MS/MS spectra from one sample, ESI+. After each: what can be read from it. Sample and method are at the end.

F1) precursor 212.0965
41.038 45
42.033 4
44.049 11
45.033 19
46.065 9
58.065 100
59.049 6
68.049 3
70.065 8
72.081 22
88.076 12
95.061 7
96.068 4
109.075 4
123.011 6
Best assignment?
Likely C[N+](C)(CCO)CCCS(=O)(=O)[O-] (C7H18NO4S, [M]+). Class: Organic sulfonic acids and derivatives. It comes off at 9.5 min.
Annotated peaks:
41.038 = C3H5+
42.033 = C2H4N+
44.049 = C2H6N+
45.033 = C2H5O+
46.065 = C2H8N+
58.065 = C3H8N+ dimethyliminium
59.049 = C3H7O+
70.065 = C4H8N+
72.081 = C4H10N+
88.076 = C4H10NO+
123.011 = C3H7O3S+ (loss of C4H11NO)
Ranked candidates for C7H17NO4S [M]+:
0.81 C[N+](C)(CCO)CCCS(=O)(=O)[O-]
0.19 none of these

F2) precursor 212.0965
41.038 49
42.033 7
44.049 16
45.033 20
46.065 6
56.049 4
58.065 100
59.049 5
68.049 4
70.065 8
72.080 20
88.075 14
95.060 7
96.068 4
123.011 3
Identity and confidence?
Likely C[N+](C)(CCO)CCCS(=O)(=O)[O-] (C7H18NO4S, [M]+). Class: Organic sulfonic acids and derivatives. It comes off at 9.6 min.
Annotated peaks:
41.038 = C3H5+
42.033 = C2H4N+
44.049 = C2H6N+
45.033 = C2H5O+
46.065 = C2H8N+
58.065 = C3H8N+ dimethyliminium
59.049 = C3H7O+
68.049 = C4H6N+
70.065 = C4H8N+
72.080 = C4H10N+
88.075 = C4H10NO+
Ranked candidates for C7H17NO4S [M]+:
0.81 C[N+](C)(CCO)CCCS(=O)(=O)[O-]
0.19 none of these

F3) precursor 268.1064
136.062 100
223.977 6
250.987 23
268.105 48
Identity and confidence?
Likely Adenosine, Nc1ncnc2c1ncn2C1OC(CO)C(O)C1O (C10H13N5O4, [M+H]+). Class: Purine nucleosides. This scan alone may not settle the call. It comes off at 9.7 min.
Annotated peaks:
136.062 = C5H6N5+ protonated adenine
268.105 = C10H14N5O4+ (precursor)
Ranked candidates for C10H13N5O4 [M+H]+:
0.84 Adenosine, Nc1ncnc2c1ncn2C1OC(CO)C(O)C1O
0.16 none of these

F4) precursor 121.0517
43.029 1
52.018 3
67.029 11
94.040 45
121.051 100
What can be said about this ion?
Likely Purine, c1ncc2nc[nH]c2n1 (C5H4N4, [M+H]+). It comes off at 9.7 min.
Annotated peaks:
52.018 = C3H2N+ (loss of C2H3N3)
67.029 = C3H3N2+ (loss of C2H2N2)
94.040 = C4H4N3+ (loss of HCN)
121.051 = C5H5N4+ (precursor)
Ranked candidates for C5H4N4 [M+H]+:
0.86 Purine, c1ncc2nc[nH]c2n1
0.14 none of these

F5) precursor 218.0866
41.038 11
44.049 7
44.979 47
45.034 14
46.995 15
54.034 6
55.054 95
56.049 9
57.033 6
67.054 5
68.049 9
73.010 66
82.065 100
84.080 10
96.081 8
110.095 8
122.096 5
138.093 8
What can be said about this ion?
Tentative composition C9H16NO3S+. It comes off at 9.8 min.
Annotated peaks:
41.038 = C3H5+
44.049 = C2H6N+
44.979 = CHS+
45.034 = C2H5O+
46.995 = CH3S+
54.034 = C3H4N+
55.054 = C4H7+
56.049 = C3H6N+
57.033 = C3H5O+
67.054 = C5H7+
68.049 = C4H6N+
73.010 = C3H5S+
82.065 = C5H8N+
84.080 = C5H10N+
96.081 = C6H10N+
122.096 = C8H12N+ (loss of CH4O3S)

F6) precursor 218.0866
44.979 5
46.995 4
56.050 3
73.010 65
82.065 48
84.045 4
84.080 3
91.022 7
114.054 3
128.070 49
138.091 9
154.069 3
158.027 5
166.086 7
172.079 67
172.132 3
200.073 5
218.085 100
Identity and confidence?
Likely formula C9H15NO3S ([M+H]+, ion C9H16NO3S+). Class: Carboxylic acids and derivatives. It comes off at 9.9 min.
Annotated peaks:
44.979 = CHS+
46.995 = CH3S+
56.050 = C3H6N+
73.010 = C3H5S+
82.065 = C5H8N+
84.045 = C4H6NO+
84.080 = C5H10N+
91.022 = C3H7OS+
128.070 = C6H10NO2+ (loss of C3H6OS)
138.091 = C8H12NO+ (loss of CH4O2S)
154.069 = C8H12NS+ (loss of CH2O2 + H2O)
158.027 = C6H8NO2S+ (loss of C3H8O)
166.086 = C9H12NO2+ (loss of H4OS)
172.079 = C8H14NOS+ (loss of CH2O2)
200.073 = C9H14NO2S+ (loss of H2O)
218.085 = C9H16NO3S+ (precursor)

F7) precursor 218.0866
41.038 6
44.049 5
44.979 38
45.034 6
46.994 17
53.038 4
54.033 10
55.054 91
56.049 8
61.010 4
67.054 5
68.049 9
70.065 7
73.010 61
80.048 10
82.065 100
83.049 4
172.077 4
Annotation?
Tentative composition C9H16NO3S+. It comes off at 9.9 min.
Annotated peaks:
41.038 = C3H5+
44.049 = C2H6N+
44.979 = CHS+
45.034 = C2H5O+
46.994 = CH3S+
54.033 = C3H4N+
55.054 = C4H7+
56.049 = C3H6N+
61.010 = C2H5S+
67.054 = C5H7+
68.049 = C4H6N+
70.065 = C4H8N+
73.010 = C3H5S+
80.048 = C5H6N+
82.065 = C5H8N+

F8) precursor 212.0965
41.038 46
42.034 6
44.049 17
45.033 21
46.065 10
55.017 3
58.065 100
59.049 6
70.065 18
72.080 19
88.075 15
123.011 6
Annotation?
Likely C[N+](C)(CCO)CCCS(=O)(=O)[O-] (C7H18NO4S, [M]+). Class: Organic sulfonic acids and derivatives. It comes off at 10.0 min.
Annotated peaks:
41.038 = C3H5+
42.034 = C2H4N+
44.049 = C2H6N+
45.033 = C2H5O+
46.065 = C2H8N+
58.065 = C3H8N+ dimethyliminium
59.049 = C3H7O+
70.065 = C4H8N+
72.080 = C4H10N+
88.075 = C4H10NO+
123.011 = C3H7O3S+ (loss of C4H11NO)
Ranked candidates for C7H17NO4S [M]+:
0.81 C[N+](C)(CCO)CCCS(=O)(=O)[O-]
0.19 none of these

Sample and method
Species: Mus musculus
Acquired on: Agilent 6545 series quadrupole
This injection: material: feces; time: day 5; strain: C57BL/6; mouse group: B
Title: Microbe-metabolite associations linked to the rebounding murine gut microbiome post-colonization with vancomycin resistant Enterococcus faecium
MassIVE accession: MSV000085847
